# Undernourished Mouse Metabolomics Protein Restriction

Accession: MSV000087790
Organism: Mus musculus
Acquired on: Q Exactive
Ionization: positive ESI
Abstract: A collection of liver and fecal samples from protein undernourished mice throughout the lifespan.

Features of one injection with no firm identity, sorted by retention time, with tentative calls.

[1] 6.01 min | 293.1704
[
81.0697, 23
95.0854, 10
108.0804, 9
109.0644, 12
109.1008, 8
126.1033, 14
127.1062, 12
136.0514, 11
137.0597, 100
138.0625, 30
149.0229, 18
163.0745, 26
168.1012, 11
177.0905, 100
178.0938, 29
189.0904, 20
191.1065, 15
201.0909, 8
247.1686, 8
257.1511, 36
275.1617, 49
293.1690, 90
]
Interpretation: By mass alone: 109.1008 C8H13+, 109.0644 C7H9O+, 95.0854 C7H11+, 81.0697 C6H9+. Formula: undetermined. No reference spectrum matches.

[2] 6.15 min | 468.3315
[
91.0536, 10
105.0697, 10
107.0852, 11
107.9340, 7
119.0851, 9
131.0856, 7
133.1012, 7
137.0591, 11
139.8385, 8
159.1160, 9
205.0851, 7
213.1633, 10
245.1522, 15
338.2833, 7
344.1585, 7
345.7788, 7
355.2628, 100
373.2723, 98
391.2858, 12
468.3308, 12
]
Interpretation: Tentative composition C26H46NO6+. Class: Steroids and steroid derivatives.

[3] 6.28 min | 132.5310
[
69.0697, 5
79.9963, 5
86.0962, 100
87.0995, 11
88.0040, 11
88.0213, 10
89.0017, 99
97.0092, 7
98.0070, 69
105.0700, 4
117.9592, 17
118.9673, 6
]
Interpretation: Formula: undetermined. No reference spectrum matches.

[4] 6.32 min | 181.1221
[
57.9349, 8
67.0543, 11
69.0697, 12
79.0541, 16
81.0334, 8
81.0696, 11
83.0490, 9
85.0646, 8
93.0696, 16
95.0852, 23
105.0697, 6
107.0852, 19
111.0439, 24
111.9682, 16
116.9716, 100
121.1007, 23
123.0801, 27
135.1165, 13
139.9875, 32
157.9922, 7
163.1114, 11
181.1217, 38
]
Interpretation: Neutral losses: H2O to 163.1114, CH2O2 to 135.1165, C2H4O2 to 121.1007. Ion C11H17O2+, likely [M+H]+ of C11H16O2; structure open.

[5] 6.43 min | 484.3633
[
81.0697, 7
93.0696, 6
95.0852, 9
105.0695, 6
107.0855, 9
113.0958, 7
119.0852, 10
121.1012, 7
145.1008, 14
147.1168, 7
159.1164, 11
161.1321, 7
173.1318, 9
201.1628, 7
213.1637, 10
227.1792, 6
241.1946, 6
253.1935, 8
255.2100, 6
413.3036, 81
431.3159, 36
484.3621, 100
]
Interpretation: Ion C27H50NO6+, likely [M+NH4]+ of C27H46O6; structure open. Class: Steroids and steroid derivatives.
Ranked candidates for C27H46O6 [M+NH4]+: CC(CCC(O)C(C)C(=O)O)C1CCC2C3C(O)CC4CC(O)CCC4(C)C3CC(O)C12C, p=0.16 | CC(CCCC(CO)C(=O)O)C1CCC2C3C(O)CC4CC(O)CCC4(C)C3CC(O)C12C, p=0.15 | CC(CC(O)CC(C)C1CCC2C3C(O)CC4CC(O)CCC4(C)C3CC(O)C12C)C(=O)O, p=0.09 | CC(CCCC(C)C1CCC2C3C(O)C(O)C4CC(O)CCC4(C)C3CC(O)C12C)C(=O)O, p=0.04 | CC(CCC(O)C(C)C1CCC2C3C(O)CC4CC(O)CCC4(C)C3CC(O)C12C)C(=O)O, p=0.03 | something else, p=0.53

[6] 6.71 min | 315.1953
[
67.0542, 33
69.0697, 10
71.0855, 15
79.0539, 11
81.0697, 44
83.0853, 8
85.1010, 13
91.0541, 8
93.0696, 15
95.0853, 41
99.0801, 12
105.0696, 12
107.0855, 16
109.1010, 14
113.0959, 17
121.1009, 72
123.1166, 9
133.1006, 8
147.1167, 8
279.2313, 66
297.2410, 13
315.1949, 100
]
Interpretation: Tentative composition C20H27O3+. This ion alone may not settle the call.

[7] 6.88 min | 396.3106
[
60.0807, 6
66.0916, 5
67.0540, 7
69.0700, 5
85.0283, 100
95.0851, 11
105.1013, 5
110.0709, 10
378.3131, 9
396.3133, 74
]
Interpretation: By mass alone: 95.0851 C7H11+, 85.0283 C4H5O2+, 67.0540 C5H7+, 60.0807 C3H10N+. Possible markers: 85.0283 (the acylcarnitine marker). Formula candidates: C23H42NO4+ 0.73. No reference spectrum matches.

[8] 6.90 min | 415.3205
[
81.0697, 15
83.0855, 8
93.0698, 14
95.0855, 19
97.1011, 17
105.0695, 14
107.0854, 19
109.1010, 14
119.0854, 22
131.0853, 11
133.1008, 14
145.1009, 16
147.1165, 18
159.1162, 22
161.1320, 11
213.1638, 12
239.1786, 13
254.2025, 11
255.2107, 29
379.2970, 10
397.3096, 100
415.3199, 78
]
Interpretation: Neutral losses: H2O to 397.3096. [M+H-2H2O]+ of C27H46O5; a weak lead is trihydroxycholestanoic acid, CC(CCCC(C)C1CCC2C3C(O)CC4CC(O)CCC4(C)C3CC(O)C12C)C(=O)O or something close to it. Class: Steroids and steroid derivatives.
Ranked candidates for C27H46O5 [M+H-2H2O]+: trihydroxycholestanoic acid, CC(CCCC(C)C1CCC2C3C(O)CC4CC(O)CCC4(C)C3CC(O)C12C)C(=O)O, p=0.08 | CCC1C(O)C2C(CC(O)C3(C)C(C(C)CC(C)C(=O)O)CCC23)C2(C)CCC(O)CC12, p=0.03 | something else, p=0.89

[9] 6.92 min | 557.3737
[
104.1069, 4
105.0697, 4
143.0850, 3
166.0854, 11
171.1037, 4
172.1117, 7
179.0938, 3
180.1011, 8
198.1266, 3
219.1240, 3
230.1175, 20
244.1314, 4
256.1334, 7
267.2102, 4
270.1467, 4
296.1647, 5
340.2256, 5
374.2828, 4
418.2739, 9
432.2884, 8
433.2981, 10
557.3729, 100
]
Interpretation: By mass alone: 172.1117 C12H14N+, 143.0850 C11H11+, 105.0697 C8H9+, 104.1069 C5H14NO+. Possible markers: 104.1069 (choline). Formula: undetermined. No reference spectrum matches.

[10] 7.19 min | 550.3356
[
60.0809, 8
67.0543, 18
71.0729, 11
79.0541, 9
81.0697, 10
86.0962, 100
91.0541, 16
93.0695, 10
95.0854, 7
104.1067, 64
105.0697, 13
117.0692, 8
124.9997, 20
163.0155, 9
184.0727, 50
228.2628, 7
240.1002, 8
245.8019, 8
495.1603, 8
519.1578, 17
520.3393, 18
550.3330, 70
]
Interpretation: By mass alone: 105.0697 C8H9+, 104.1067 C5H14NO+, 91.0541 C7H7+, 86.0962 C5H12N+, 67.0543 C5H7+. Possible markers: 104.1067 (choline), 91.0541 (benzyl or tropylium). Formula: undetermined. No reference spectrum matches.

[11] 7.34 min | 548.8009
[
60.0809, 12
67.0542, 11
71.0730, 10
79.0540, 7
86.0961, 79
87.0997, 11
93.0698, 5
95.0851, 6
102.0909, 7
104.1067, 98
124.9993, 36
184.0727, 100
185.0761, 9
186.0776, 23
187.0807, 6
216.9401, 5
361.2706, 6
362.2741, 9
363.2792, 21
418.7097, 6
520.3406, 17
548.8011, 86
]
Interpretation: By mass alone: 104.1067 C5H14NO+, 102.0909 C5H12NO+, 86.0961 C5H12N+, 67.0542 C5H7+, 60.0809 C3H10N+. Possible markers: 104.1067 (choline). Formula: undetermined. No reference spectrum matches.

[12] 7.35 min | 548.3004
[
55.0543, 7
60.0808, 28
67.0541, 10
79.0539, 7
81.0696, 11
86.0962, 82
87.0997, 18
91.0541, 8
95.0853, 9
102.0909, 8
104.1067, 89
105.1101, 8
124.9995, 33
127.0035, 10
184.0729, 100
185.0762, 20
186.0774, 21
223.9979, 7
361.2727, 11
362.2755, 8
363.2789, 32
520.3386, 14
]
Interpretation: By mass alone: 104.1067 C5H14NO+, 86.0962 C5H12N+, 81.0696 C6H9+, 67.0541 C5H7+, 60.0808 C3H10N+. Possible markers: 104.1067 (choline). Formula: undetermined. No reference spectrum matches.

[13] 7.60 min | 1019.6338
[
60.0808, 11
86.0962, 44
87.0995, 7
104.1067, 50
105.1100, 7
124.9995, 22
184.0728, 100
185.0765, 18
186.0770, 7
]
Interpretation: By mass alone: 104.1067 C5H14NO+, 86.0962 C5H12N+, 60.0808 C3H10N+. Possible markers: 104.1067 (choline). Formula: undetermined. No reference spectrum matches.

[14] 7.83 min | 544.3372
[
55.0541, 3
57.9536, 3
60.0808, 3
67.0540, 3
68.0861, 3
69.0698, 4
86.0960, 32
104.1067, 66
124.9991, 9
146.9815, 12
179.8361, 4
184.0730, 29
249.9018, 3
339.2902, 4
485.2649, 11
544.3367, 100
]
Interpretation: Ion C26H52NNaO7P+, likely [M+Na]+ of C26H52NO7P; structure open. Class: Glycerophospholipids.

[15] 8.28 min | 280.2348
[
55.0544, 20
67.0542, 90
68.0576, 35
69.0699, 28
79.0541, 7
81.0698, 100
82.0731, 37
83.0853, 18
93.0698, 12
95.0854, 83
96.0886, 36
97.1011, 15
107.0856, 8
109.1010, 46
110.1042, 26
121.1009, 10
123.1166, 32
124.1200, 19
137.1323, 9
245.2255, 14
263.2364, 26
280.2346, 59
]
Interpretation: The ion is C18H31O2+. Class: Fatty Acyls. The selected precursor is its M+1 isotope peak.

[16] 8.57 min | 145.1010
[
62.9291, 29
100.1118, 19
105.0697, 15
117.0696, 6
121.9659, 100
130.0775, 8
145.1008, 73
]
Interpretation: The ion is C11H13+. This scan alone may not settle the call. Much of the strong signal is not assigned to this ion.

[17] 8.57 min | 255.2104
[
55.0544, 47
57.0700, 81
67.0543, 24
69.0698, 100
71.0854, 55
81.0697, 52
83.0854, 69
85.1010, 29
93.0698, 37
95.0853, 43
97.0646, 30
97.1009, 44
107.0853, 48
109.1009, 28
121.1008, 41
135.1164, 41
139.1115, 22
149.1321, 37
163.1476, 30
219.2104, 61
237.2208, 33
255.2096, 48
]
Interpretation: Tentative composition C19H27+.

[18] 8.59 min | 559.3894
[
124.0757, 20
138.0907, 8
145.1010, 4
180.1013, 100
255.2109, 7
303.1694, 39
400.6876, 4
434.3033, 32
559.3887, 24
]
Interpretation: By mass alone: 138.0907 C8H12NO+, 124.0757 C7H10NO+. Formula candidates: C36H51N2O3+ 0.48. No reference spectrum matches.

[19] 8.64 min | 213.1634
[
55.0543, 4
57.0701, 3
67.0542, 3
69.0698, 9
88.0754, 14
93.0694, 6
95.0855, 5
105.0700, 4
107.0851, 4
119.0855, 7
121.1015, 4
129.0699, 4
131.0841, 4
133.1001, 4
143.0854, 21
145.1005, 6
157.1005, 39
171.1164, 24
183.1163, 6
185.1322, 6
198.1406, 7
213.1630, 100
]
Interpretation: Neutral losses: C2H4 to 185.1322, C3H6 to 171.1164, C4H8 to 157.1005, C5H8 to 145.1005. Tentative composition C16H21+.

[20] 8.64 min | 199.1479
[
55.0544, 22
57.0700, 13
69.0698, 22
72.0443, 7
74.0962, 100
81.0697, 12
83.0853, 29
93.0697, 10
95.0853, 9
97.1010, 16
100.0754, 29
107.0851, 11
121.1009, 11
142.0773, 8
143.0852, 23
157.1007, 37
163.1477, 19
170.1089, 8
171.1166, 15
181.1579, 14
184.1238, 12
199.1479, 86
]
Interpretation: Neutral losses: C2H4 to 171.1166, C3H6 to 157.1007, C4H8 to 143.0852, C6H6 to 121.1009. Tentative composition C15H19+.

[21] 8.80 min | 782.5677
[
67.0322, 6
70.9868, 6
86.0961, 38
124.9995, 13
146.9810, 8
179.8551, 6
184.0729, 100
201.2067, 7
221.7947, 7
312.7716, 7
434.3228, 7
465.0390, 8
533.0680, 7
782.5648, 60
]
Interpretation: Tentative composition C42H82NNaO8P+. Class: Glycerophospholipids. This scan alone may not settle the call.

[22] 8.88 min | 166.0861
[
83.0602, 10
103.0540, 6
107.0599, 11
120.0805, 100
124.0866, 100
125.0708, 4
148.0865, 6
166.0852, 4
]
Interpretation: Neutral losses: CH2O2 to 120.0805. [M+H]+ of C9H11NO2: Phenylalanine, NC(Cc1ccccc1)C(=O)O.

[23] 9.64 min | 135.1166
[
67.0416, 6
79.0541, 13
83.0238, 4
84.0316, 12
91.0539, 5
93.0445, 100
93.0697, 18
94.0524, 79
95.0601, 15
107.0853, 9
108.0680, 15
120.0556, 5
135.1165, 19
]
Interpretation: Neutral losses: C3H6 to 93.0697, C4H8 to 79.0541. Tentative composition C10H15+. This ion alone may not settle the call.
